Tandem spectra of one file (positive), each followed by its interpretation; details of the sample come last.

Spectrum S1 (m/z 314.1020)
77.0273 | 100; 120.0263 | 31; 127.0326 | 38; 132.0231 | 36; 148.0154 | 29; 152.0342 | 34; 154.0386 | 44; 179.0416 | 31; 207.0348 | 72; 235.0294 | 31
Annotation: No confident match or formula. RT = 0.7 min

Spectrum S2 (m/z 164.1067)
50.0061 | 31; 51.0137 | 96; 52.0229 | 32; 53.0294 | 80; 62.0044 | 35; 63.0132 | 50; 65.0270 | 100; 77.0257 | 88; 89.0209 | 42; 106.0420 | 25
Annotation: Best ion formula, uncertain: C10H14NO+. Some main peaks are unassigned, so the spectrum may be mixed. RT = 0.9 min

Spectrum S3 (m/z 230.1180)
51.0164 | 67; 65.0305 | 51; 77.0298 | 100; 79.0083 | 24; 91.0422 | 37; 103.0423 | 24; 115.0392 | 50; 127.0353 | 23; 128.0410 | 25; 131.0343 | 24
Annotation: Best ion formula, uncertain: C14H16NO2+. This scan alone may not settle the call. Some main peaks are unassigned, so the spectrum may be mixed. RT = 1.0 min

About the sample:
Organism: Antarctic bacteria
Acquired on: Agilent QTOF
Preparation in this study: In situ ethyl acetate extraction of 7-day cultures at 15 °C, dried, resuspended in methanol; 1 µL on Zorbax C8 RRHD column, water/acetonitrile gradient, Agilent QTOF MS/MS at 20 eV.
Treatment: lipopolysaccharide (LPS)
Medium: YES
Title: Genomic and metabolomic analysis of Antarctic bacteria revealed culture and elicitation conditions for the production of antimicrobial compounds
Keywords: Metabolome, Antarctic, Bacteria
